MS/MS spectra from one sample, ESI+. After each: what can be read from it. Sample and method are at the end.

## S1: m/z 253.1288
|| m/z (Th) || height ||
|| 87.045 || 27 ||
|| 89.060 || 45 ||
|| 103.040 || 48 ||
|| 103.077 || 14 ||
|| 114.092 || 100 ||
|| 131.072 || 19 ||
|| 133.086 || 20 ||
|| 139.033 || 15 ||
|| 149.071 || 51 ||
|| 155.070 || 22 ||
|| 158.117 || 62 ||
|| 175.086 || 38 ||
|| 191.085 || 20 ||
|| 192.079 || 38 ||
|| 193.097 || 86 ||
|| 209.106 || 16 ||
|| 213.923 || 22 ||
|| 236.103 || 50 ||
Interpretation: Ion formula probably C10H21O7+. This ion alone may not settle the call. Much of the strong signal is not assigned to this ion. RT 1.0 min.

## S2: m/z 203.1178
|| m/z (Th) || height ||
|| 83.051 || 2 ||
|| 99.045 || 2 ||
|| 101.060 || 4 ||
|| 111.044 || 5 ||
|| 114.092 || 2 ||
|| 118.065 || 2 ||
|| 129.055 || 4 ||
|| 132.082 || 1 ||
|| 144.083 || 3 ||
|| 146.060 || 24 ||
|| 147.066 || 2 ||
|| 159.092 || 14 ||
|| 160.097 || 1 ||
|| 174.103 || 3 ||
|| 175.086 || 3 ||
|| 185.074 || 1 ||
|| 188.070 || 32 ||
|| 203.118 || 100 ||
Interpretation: Ion formula probably C12H15N2O+. A better scan would help confirm this. RT 1.0 min.

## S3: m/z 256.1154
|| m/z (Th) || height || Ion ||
|| 76.077 || 1 || C3H10NO+ ||
|| 81.071 || 1 || C6H9+ ||
|| 84.961 || 1 ||  ||
|| 89.060 || 9 || C4H9O2+ ||
|| 107.072 || 1 || C4H11O3+ ||
|| 114.093 || 2 || C6H12NO+ ||
|| 123.118 || 2 || C9H15+ ||
|| 133.086 || 6 || C6H13O3+ ||
|| 140.068 || 2 || C5H11NNaO2+ ||
|| 144.175 || 4 ||  ||
|| 149.071 || 5 ||  ||
|| 150.075 || 1 ||  ||
|| 174.151 || 2 ||  ||
|| 193.099 || 1 ||  ||
|| 234.955 || 2 ||  ||
|| 239.148 || 6 ||  ||
|| 240.155 || 1 ||  ||
|| 256.115 || 100 || C10H19NNaO5+ (precursor) ||
Interpretation: Likely formula C10H19NO5 ([M+Na]+, ion C10H19NNaO5+). A better scan would help confirm this. (p = 0.85). RT 1.0 min.

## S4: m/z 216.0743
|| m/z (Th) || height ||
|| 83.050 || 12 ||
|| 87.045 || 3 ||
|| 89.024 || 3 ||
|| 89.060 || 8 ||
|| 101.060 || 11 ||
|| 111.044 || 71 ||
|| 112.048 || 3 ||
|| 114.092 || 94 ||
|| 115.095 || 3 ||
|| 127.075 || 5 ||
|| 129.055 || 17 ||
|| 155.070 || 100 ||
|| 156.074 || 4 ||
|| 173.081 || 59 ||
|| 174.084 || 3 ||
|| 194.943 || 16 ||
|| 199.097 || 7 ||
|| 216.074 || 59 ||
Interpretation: Composition C9H11N3NaO2+; not identified further. This ion alone may not settle the call. RT 1.0 min.

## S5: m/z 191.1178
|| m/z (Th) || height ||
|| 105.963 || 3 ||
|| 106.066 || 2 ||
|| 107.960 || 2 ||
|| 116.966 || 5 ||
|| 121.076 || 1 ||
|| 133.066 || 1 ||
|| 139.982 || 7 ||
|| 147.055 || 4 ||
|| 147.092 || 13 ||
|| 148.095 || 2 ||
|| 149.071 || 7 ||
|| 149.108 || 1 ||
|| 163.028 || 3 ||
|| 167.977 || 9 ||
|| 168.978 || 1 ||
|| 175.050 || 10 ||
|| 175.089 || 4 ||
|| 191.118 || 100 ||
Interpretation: Ion formula probably C11H15N2O+. A better scan would help confirm this. RT 1.0 min.

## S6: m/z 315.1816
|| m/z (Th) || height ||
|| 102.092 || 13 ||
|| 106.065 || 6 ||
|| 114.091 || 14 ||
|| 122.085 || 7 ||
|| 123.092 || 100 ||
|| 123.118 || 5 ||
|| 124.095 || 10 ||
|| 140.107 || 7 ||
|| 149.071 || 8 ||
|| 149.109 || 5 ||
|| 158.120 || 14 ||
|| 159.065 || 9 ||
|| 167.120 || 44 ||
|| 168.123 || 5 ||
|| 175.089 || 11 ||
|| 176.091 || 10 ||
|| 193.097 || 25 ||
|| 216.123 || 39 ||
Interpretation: Ion formula probably C16H27O6+. This spectrum alone may not be enough to confirm it. Much of the strong signal is not assigned to this ion. RT 1.1 min.

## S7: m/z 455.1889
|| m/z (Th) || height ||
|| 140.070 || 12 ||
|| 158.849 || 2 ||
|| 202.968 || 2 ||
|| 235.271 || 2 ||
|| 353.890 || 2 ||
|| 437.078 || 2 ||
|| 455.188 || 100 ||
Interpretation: Composition C20H32NaO10+; not identified further. This ion alone may not settle the call. RT 1.1 min.

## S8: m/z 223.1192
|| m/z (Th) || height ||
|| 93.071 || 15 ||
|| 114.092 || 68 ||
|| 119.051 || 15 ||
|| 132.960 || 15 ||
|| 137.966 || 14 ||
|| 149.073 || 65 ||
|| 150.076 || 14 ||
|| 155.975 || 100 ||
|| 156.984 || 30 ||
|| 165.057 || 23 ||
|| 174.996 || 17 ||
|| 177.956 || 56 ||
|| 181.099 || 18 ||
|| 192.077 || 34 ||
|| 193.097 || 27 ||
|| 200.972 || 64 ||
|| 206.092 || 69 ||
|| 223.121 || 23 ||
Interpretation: Ion formula probably C10H15N4O2+. Much of the strong signal is not assigned to this ion. RT 1.1 min.

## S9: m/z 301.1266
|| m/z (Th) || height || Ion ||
|| 84.082 || 2 ||  ||
|| 89.061 || 9 ||  ||
|| 100.077 || 4 || C5H10NO+ ||
|| 101.061 || 3 ||  ||
|| 102.092 || 4 || C5H12NO+ ||
|| 112.077 || 4 || C6H10NO+ ||
|| 114.092 || 86 || C6H12NO+ ||
|| 136.063 || 19 ||  ||
|| 149.072 || 4 || C8H9N2O+ ||
|| 158.119 || 3 ||  ||
|| 170.119 || 2 ||  ||
|| 170.154 || 22 ||  ||
|| 177.066 || 3 ||  ||
|| 214.058 || 19 || C9H9N3NaO2+ ||
|| 257.189 || 3 ||  ||
|| 283.173 || 15 ||  ||
|| 284.172 || 3 ||  ||
|| 301.126 || 100 || C13H18N4NaO3+ (precursor) ||
Interpretation: Likely formula C13H18N4O3 ([M+Na]+, ion C13H18N4NaO3+). This ion alone may not settle the call. (p = 0.79). RT 1.1 min.

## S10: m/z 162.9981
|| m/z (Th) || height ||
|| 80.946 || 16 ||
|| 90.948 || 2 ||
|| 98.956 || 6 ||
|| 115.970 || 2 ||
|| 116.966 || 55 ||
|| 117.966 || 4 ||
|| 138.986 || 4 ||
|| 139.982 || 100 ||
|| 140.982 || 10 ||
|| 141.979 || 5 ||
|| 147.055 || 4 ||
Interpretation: Likely inorganic or metal-containing ion. (p = 0.80). RT 1.1 min.

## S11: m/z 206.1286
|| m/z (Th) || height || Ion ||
|| 121.076 || 3 ||  ||
|| 123.092 || 4 || C7H11N2+ ||
|| 135.092 || 17 || C8H11N2+ ||
|| 146.060 || 6 || C9H8NO+ ||
|| 146.084 || 4 ||  ||
|| 149.060 || 4 ||  ||
|| 149.071 || 32 || C8H9N2O+ ||
|| 161.094 || 9 ||  ||
|| 161.107 || 18 || C10H13N2+ ||
|| 174.102 || 5 || C10H12N3+ ||
|| 179.118 || 100 || C10H15N2O+ ||
|| 180.121 || 13 ||  ||
|| 184.969 || 6 ||  ||
|| 188.071 || 7 ||  ||
|| 188.118 || 4 || C11H14N3+ ||
|| 189.074 || 3 ||  ||
|| 191.081 || 63 ||  ||
|| 206.129 || 10 || C11H16N3O+ (precursor) ||
Interpretation: Ion formula probably C11H16N3O+. A better scan would help confirm this. (p = 0.75). RT 1.1 min.

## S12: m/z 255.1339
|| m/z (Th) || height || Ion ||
|| 89.060 || 18 || C4H9O2+ ||
|| 107.070 || 16 || C4H11O3+ ||
|| 121.076 || 5 || C7H9N2+ ||
|| 149.071 || 100 || C8H9N2O+ ||
|| 150.075 || 10 ||  ||
|| 167.081 || 4 || C8H11N2O2+ ||
|| 193.097 || 36 || C10H13N2O2+ ||
|| 194.100 || 5 ||  ||
Interpretation: [M+H]+ of C12H18N2O4; a weak lead is Cc1ccc(NC(=O)OCCOCCO)cc1N or something close to it. Class: Benzene and substituted derivatives. (p = 0.51). RT 1.2 min.
Chance of each structure for C12H18N2O4 [M+H]+: 39% Cc1ccc(NC(=O)OCCOCCO)cc1N; 21% Cc1ccc(N)cc1NC(=O)OCCOCCO; 15% Cc1c(N)cccc1NC(=O)OCCOCCO; 25% none of these

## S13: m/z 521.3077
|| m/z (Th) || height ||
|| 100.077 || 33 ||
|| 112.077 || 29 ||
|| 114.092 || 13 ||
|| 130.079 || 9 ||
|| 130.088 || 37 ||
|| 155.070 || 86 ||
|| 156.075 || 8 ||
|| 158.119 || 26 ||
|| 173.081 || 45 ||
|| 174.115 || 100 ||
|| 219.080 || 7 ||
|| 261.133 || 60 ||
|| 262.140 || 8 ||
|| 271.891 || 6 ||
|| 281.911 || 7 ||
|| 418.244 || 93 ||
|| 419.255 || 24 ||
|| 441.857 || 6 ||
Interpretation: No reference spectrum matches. No confident formula. Low-mass fragments fit 114.092 C6H12NO+, 112.077 C6H10NO+, 100.077 C5H10NO+. RT 1.2 min.

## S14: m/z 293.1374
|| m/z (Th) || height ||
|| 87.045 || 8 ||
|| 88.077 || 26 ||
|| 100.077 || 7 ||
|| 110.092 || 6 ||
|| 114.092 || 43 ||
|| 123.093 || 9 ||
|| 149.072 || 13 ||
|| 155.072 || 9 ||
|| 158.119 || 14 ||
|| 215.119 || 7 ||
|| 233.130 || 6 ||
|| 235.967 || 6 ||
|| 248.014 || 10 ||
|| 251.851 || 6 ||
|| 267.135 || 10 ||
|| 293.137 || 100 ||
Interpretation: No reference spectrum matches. No confident formula. Low-mass fragments fit 158.119 C8H16NO2+, 123.093 C7H11N2+, 88.077 C4H10NO+, 87.045 C4H7O2+. RT 1.2 min.

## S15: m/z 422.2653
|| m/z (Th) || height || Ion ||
|| 79.928 || 2 ||  ||
|| 114.091 || 40 || C6H12NO+ ||
|| 134.061 || 6 || C8H8NO+ ||
|| 158.117 || 77 || C8H16NO2+ ||
|| 159.122 || 5 ||  ||
|| 178.086 || 100 || C10H12NO2+ ||
|| 179.092 || 12 ||  ||
|| 192.903 || 3 ||  ||
|| 216.076 || 11 || C11H10N3O2+ ||
|| 230.090 || 36 ||  ||
|| 245.190 || 13 || C17H25O+ ||
|| 293.257 || 3 ||  ||
|| 343.139 || 3 ||  ||
Interpretation: Ion formula probably C22H36N3O5+. (p = 0.62). RT 1.2 min.

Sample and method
Species: Homo sapiens
Instrument: Q Exactive
Preparation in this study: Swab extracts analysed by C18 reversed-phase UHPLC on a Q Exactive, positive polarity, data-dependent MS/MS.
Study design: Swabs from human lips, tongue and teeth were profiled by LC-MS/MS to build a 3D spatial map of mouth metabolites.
Method: C18 RP-UHPLC, Q Exactive, positive mode
Material: mouth swab
Dataset: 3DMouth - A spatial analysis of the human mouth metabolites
Keywords: Human, Swab, Mouth, Teeth
